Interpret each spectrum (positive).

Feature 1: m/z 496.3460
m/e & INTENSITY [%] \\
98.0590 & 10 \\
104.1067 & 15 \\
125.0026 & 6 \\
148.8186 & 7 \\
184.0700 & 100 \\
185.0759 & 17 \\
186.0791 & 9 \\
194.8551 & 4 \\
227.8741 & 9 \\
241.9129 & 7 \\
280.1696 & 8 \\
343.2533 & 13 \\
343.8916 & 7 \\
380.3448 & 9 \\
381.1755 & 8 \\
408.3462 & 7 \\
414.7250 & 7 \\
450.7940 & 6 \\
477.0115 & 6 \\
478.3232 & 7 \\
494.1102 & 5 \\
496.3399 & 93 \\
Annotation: Tentative composition C24H51NO7P+. It comes off at 356 s.

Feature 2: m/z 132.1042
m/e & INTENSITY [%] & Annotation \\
86.0968 & 38 & C5H12N+ loss of CH2O2 \\
91.9691 & 5 &  \\
114.9570 & 14 &  \\
132.1022 & 100 & C6H14NO2+ (precursor) \\
Annotation: C6H14NO2+; most likely C6H13NO2 as [M+H]+. No structure assigned. It comes off at 357 s.
Candidates for C6H13NO2 [M+H]+, with the chance of each: Isoleucine, CCC(C)C(N)C(=O)O, p=0.23; Leucine, CC(C)CC(N)C(=O)O, p=0.03; other, p=0.74

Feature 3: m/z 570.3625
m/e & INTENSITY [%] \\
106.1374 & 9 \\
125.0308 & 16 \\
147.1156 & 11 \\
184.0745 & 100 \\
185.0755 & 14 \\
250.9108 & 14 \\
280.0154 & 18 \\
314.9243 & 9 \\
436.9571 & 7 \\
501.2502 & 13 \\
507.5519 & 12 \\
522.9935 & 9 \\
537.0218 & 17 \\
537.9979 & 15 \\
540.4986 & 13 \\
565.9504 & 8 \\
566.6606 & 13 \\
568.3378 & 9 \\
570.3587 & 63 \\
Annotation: Tentative composition C30H53NO7P+. It comes off at 358 s.

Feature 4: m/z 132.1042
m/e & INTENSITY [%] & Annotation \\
86.0976 & 100 & C5H12N+ loss of CH2O2 \\
113.9655 & 38 &  \\
126.9644 & 30 &  \\
132.1033 & 100 & C6H14NO2+ (precursor) \\
Annotation: C6H14NO2+; most likely C6H13NO2 as [M+H]+. No structure assigned. Class: Carboxylic acids and derivatives. A better scan would help confirm this. It comes off at 361 s.
Candidates for C6H13NO2 [M+H]+, with the chance of each: Leucine, CC(C)CC(N)C(=O)O, p=0.44; Isoleucine, CCC(C)C(N)C(=O)O, p=0.09; other, p=0.47

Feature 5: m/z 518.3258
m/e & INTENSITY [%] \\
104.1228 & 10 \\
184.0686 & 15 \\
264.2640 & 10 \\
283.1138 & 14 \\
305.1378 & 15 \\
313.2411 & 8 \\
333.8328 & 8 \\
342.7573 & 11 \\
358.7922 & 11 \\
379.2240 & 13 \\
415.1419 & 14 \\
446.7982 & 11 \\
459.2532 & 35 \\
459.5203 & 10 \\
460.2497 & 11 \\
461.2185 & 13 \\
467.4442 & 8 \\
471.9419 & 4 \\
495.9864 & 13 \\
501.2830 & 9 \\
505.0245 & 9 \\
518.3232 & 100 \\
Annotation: Composition C24H50NNaO7P+; not identified further. A better scan would help confirm this. It comes off at 362 s.

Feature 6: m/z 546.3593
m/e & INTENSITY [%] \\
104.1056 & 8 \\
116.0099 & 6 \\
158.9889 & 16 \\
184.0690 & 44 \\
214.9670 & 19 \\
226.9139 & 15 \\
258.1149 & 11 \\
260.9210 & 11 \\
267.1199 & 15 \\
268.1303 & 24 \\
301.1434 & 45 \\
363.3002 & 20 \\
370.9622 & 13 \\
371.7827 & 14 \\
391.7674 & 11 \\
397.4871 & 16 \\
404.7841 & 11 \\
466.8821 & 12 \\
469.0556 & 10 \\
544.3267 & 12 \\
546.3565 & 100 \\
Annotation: Composition C28H53NO7P+; not identified further. A better scan would help confirm this. It comes off at 362 s.

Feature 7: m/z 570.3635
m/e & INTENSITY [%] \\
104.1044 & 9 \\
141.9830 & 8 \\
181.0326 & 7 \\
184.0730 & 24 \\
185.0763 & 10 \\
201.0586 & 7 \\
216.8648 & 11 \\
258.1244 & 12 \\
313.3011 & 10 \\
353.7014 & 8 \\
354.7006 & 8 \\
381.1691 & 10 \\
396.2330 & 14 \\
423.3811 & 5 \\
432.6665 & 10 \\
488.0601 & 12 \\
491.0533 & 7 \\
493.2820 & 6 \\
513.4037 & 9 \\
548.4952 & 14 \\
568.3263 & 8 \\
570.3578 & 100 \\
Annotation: Tentative composition C30H53NO7P+. A better scan would help confirm this. It comes off at 364 s.

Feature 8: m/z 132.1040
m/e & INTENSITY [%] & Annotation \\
86.0979 & 37 & C5H12N+ loss of CH2O2 \\
113.9651 & 11 &  \\
116.9677 & 11 &  \\
117.9594 & 5 &  \\
125.0817 & 11 &  \\
132.1020 & 100 & C6H14NO2+ (precursor) \\
Annotation: C6H14NO2+; most likely C6H13NO2 as [M+H]+. No structure assigned. It comes off at 364 s.
Candidates for C6H13NO2 [M+H]+, with the chance of each: Isoleucine, CCC(C)C(N)C(=O)O, p=0.22; Leucine, CC(C)CC(N)C(=O)O, p=0.03; other, p=0.75

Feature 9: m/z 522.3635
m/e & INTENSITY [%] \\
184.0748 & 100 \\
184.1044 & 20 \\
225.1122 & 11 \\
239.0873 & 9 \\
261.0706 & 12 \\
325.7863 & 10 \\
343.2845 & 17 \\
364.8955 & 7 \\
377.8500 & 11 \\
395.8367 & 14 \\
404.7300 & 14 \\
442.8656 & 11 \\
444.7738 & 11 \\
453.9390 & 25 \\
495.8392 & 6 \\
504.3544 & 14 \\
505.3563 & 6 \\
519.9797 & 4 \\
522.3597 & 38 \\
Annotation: Tentative composition C26H53NO7P+. It comes off at 366 s.

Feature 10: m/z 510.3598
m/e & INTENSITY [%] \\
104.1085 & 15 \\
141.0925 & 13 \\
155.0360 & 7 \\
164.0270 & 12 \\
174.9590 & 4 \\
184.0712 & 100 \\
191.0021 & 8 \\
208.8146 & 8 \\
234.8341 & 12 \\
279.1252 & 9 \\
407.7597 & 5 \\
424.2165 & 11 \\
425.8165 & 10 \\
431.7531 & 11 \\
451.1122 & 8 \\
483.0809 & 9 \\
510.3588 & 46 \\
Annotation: Tentative composition C25H53NO7P+. It comes off at 374 s.

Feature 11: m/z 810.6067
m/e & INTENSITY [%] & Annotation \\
124.9997 & 3 &  \\
170.0619 & 4 &  \\
184.0736 & 100 & C5H15NO4P+ \\
185.0734 & 14 &  \\
186.0709 & 4 &  \\
303.1319 & 4 &  \\
400.7695 & 4 &  \\
641.5961 & 4 &  \\
692.3858 & 3 &  \\
792.1663 & 4 &  \\
796.0604 & 8 &  \\
802.5435 & 6 &  \\
807.5688 & 4 &  \\
807.6392 & 6 &  \\
808.5859 & 5 &  \\
810.6019 & 13 & C46H85NO8P+ (precursor) \\
Annotation: C46H85NO8P+; most likely C46H84NO8P as [M+H]+. No structure assigned. Class: Glycerophospholipids. It comes off at 378 s.

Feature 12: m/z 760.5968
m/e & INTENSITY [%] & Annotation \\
124.1164 & 3 &  \\
164.9165 & 3 &  \\
184.0733 & 100 & C5H15NO4P+ \\
185.0752 & 4 &  \\
201.1214 & 4 &  \\
393.1933 & 3 &  \\
607.8209 & 4 &  \\
681.3510 & 3 &  \\
758.5555 & 4 &  \\
758.5926 & 5 &  \\
760.5867 & 44 & C42H83NO8P+ (precursor) \\
Annotation: C42H83NO8P+; most likely C42H82NO8P as [M+H]+. No structure assigned. Class: Glycerophospholipids. A better scan would help confirm this. It comes off at 384 s.

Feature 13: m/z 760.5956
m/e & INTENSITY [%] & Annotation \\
184.0728 & 100 & C5H15NO4P+ \\
184.1123 & 3 &  \\
185.0767 & 9 &  \\
201.0916 & 6 &  \\
227.0248 & 4 &  \\
264.7483 & 4 &  \\
270.0055 & 5 &  \\
324.0167 & 4 &  \\
486.8318 & 4 &  \\
497.3271 & 3 &  \\
523.6116 & 4 &  \\
528.7570 & 4 &  \\
578.5392 & 3 &  \\
582.7156 & 3 &  \\
668.5460 & 3 &  \\
695.0109 & 4 &  \\
710.7309 & 4 &  \\
742.4459 & 3 &  \\
758.5628 & 8 &  \\
Annotation: A weak lead: PC 34:1, C42H82NO8P, [M+H]+. It comes off at 387 s.

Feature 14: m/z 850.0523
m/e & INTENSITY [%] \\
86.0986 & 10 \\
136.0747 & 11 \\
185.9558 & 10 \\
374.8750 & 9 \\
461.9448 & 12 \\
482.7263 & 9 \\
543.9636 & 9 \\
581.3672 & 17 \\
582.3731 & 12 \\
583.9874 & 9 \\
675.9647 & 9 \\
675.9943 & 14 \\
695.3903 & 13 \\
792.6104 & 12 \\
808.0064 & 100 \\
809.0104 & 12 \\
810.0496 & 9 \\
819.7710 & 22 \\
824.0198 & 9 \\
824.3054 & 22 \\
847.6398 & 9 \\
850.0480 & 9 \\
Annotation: Neutral losses: C3H6 to 808.0064. No formula scored well. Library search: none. It comes off at 388 s.

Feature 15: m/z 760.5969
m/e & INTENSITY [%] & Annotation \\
184.0738 & 100 & C5H15NO4P+ \\
185.0761 & 10 &  \\
758.5671 & 9 &  \\
Annotation: C42H83NO8P+; most likely C42H82NO8P as [M+H]+. No structure assigned. Class: Glycerophospholipids. A better scan would help confirm this. It comes off at 390 s.

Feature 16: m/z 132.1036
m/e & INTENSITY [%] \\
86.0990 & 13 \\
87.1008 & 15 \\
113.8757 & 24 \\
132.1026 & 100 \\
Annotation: Tentative composition C6H14NO2+. It comes off at 392 s.

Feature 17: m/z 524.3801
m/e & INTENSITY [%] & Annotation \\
104.1074 & 8 & C5H14NO+ \\
163.0167 & 7 &  \\
184.0733 & 100 & C5H15NO4P+ \\
197.1274 & 5 &  \\
213.0439 & 4 &  \\
223.0202 & 5 &  \\
227.9962 & 4 &  \\
265.2255 & 3 &  \\
295.1967 & 4 &  \\
356.8059 & 4 &  \\
468.2267 & 4 &  \\
507.3649 & 7 &  \\
522.3607 & 7 &  \\
524.3727 & 49 & C26H55NO7P+ (precursor) \\
Annotation: Composition C26H55NO7P+; not identified further. Class: Glycerophospholipids. A better scan would help confirm this. It comes off at 394 s.

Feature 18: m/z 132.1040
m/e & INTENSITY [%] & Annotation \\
85.0683 & 45 &  \\
86.0968 & 75 & C5H12N+ loss of CH2O2 \\
132.1018 & 100 & C6H14NO2+ (precursor) \\
Annotation: C6H14NO2+; most likely C6H13NO2 as [M+H]+. No structure assigned. Class: Carboxylic acids and derivatives. A better scan would help confirm this. It comes off at 395 s.
Candidates for C6H13NO2 [M+H]+, with the chance of each: Leucine, CC(C)CC(N)C(=O)O, p=0.12; Isoleucine, CCC(C)C(N)C(=O)O, p=0.06; other, p=0.82

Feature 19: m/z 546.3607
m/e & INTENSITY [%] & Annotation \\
86.0991 & 10 &  \\
104.1084 & 38 & C5H14NO+ \\
132.9640 & 11 &  \\
139.9885 & 12 &  \\
180.9599 & 11 &  \\
189.0026 & 11 &  \\
233.9516 & 11 &  \\
299.1839 & 10 &  \\
308.1628 & 5 &  \\
341.3066 & 9 & C21H41O3+ \\
353.0572 & 6 &  \\
403.2221 & 10 & C18H37NaO6P+ loss of C8H17NO \\
413.2889 & 7 &  \\
441.8861 & 7 &  \\
478.3499 & 12 &  \\
479.2324 & 7 &  \\
480.7111 & 6 &  \\
487.2794 & 60 & C23H45NaO7P+ loss of C3H9N \\
489.2953 & 6 & C23H47NaO7P+ loss of C3H7N \\
503.1914 & 10 &  \\
521.9638 & 8 &  \\
546.3541 & 100 & C26H54NNaO7P+ (precursor) \\
Annotation: A weak lead: LPC 18:0, C26H54NO7P, [M+Na]+. It comes off at 405 s.

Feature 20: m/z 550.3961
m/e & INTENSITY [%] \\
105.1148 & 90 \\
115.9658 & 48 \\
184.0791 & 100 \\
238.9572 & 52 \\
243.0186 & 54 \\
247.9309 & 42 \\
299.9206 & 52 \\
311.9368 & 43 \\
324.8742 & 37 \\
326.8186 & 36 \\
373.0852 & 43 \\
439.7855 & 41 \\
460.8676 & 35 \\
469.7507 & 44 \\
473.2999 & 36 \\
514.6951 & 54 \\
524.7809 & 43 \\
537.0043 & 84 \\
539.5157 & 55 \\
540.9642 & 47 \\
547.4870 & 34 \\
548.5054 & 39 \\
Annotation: Composition C28H57NO7P+; not identified further. A better scan would help confirm this. Some main peaks are unassigned, so the spectrum may be mixed. It comes off at 413 s.

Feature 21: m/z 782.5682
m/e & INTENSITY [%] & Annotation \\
125.0083 & 7 &  \\
184.0729 & 100 & C5H15NO4P+ \\
220.8583 & 6 &  \\
381.1027 & 4 &  \\
453.7620 & 6 &  \\
499.2684 & 4 &  \\
550.6475 & 4 &  \\
559.1885 & 5 &  \\
560.6721 & 4 &  \\
575.4850 & 5 &  \\
600.4995 & 4 &  \\
613.3005 & 8 &  \\
614.8387 & 6 &  \\
616.1903 & 5 &  \\
641.3685 & 6 &  \\
651.3897 & 6 &  \\
679.3727 & 6 &  \\
699.2400 & 8 &  \\
739.8611 & 6 &  \\
779.5567 & 4 &  \\
780.5355 & 6 &  \\
782.5651 & 26 & C44H81NO8P+ (precursor) \\
Annotation: A weak lead: PC 36:4, C44H80NO8P, [M+H]+. It comes off at 415 s.

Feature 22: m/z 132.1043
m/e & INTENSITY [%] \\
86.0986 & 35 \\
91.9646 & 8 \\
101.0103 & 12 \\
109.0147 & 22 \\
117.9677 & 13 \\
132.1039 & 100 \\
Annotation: Tentative composition C6H14NO2+. A better scan would help confirm this. It comes off at 420 s.

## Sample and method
Organism or sample type: Homo sapiens
Instrument: maXis
Study design: Cultures of human cells and their media were analysed by LC-MS on a maXis instrument.
Preparation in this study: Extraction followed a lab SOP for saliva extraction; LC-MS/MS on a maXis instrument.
Sample metadata: method: maXis; material: cell culture
Title: Human cell cultures
